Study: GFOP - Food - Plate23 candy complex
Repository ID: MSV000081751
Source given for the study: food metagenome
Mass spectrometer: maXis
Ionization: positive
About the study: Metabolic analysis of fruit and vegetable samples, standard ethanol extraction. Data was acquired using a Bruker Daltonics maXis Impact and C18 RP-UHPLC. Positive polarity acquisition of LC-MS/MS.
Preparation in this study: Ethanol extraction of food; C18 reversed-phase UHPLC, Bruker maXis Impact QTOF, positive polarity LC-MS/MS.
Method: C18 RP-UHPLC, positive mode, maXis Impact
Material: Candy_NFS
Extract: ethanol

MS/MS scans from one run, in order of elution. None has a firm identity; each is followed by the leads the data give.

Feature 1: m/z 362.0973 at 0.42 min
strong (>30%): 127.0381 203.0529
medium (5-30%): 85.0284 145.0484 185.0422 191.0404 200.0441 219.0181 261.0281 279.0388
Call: Precursor loses C6H10O5 to 200.0441. Small ions: 85.0284 C4H5O2+. No confident formula. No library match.

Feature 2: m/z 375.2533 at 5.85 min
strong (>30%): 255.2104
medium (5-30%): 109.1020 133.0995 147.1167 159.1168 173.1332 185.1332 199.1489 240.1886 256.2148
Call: Ion C23H35O4+, likely [M+H]+ of C23H34O4; structure open. Likely class: Steroids and steroid derivatives. Confidence 0.77.
Peak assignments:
  147.1167 C11H15+
  159.1168 C12H15+
  173.1332 C13H17+
  185.1332 C14H17+
  199.1489 C15H19+
  255.2104 C19H27+

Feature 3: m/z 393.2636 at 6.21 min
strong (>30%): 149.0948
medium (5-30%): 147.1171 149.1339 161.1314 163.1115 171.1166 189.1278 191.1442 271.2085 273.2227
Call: Ion formula C23H37O5+; adduct and structure open.

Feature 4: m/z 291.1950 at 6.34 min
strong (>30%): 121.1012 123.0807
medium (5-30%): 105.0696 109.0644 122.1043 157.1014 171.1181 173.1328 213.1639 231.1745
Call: Ion C18H27O3+, likely [M+H]+ of C18H26O3; structure open. Confidence 0.89.
Ranked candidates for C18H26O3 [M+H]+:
  28% COC(=O)C1(C)CCCC2(C)C3CCC(=O)C=C3CCC12
  6% COC(=O)C1(C)CCCC2(C)C3=CC(=O)CCC3CCC12
  5% C=C1CCC2C(C(=O)OC)CCCC2(C)C1C=CC(C)=O
  61% something else
Peak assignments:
  105.0696 C8H9+
  109.0644 C7H9O+
  121.1012 C9H13+
  123.0807 C8H11O+
  157.1014 C12H13+
  173.1328 C13H17+
  213.1639 C16H21+ loss of C2H6O3
  231.1745 C16H23O+ loss of C2H4O2

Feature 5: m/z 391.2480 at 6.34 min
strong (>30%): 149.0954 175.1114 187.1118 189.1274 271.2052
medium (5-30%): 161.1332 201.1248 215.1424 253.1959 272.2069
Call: Ion C23H35O5+, likely [M+H]+ of C23H34O5; structure open. Likely class: Prenol lipids. Confidence 0.71.
Peak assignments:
  149.0954 C10H13O+
  161.1332 C12H17+
  175.1114 C12H15O+
  187.1118 C13H15O+
  189.1274 C13H17O+
  215.1424 C15H19O+
  253.1959 C19H25+
  271.2052 C19H27O+

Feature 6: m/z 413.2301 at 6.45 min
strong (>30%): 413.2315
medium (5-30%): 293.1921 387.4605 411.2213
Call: Tentative composition C23H34NaO5+. A better scan would help confirm this.

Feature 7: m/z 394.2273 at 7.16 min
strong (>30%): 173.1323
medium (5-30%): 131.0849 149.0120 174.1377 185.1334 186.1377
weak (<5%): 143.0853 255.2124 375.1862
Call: Small ions: 173.1323 C13H17+, 131.0849 C10H11+. No confident formula. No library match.

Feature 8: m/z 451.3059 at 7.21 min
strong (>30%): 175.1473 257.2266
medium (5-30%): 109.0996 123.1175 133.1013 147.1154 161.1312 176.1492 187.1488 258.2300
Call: Tentative composition C26H43O6+. Confidence 0.70.
Ranked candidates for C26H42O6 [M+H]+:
  15% CC(C)C1=CC2=C(CC1)C1(C)CCCC(C)(C(=O)OCC(O)COCC(O)CO)C1CC2 (in silico)
  85% something else
Peak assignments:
  123.1175 C9H15+
  133.1013 C10H13+
  175.1473 C13H19+
  187.1488 C14H19+
  257.2266 C19H29+

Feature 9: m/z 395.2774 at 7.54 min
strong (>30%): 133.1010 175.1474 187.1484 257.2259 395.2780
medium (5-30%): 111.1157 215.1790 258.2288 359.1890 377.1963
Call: Small ions: 133.1010 C10H13+, 111.1157 C8H15+. No confident formula. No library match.

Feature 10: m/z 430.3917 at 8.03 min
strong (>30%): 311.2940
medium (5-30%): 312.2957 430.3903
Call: Tentatively bis(2-hydroxyethyl)-methyl-(2-octadecanoyloxyethyl)azanium, CCCCCCCCCCCCCCCCCC(=O)OCC[N+](C)(CCO)CCO or a related isomer (C25H52NO4, [M]+). Confidence 0.62.
Ranked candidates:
  62% bis(2-hydroxyethyl)-methyl-(2-octadecanoyloxyethyl)azanium, CCCCCCCCCCCCCCCCCC(=O)OCC[N+](C)(CCO)CCO as [M]+
  4% 2-(2-prop-2-enoxyethoxy)ethyl octadecanoate, C=CCOCCOCCOC(=O)CCCCCCCCCCCCCCCCC as [M+NH4]+
  3% 2-[2-[2-(methylamino)ethoxy]ethoxy]ethyl octadecanoate, CCCCCCCCCCCCCCCCCC(=O)OCCOCCOCCNC as [M+H]+
  31% something else
Peak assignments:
  311.2940 C20H39O2+
  430.3903 C25H52NO4+ precursor

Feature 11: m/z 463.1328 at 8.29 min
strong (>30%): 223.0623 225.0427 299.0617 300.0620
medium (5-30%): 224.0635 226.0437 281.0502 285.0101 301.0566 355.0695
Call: No confident formula. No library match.

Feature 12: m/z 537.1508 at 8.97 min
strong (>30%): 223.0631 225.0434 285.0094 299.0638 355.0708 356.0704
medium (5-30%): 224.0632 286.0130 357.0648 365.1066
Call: Reads as siloxane background ion. Confidence 0.95.

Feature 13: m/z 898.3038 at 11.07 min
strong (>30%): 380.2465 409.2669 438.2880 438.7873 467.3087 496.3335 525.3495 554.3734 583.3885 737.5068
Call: No confident formula. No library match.

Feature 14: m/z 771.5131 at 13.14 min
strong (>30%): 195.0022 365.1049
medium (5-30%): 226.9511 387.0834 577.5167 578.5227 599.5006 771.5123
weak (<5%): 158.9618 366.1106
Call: Ion C40H77NaO10P+, likely [M+Na]+ of C40H77O10P; structure open. Likely class: Glycerophospholipids. Confidence 0.84.
Peak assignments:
  195.0022 C3H9NaO6P+
  771.5123 C40H77NaO10P+ precursor
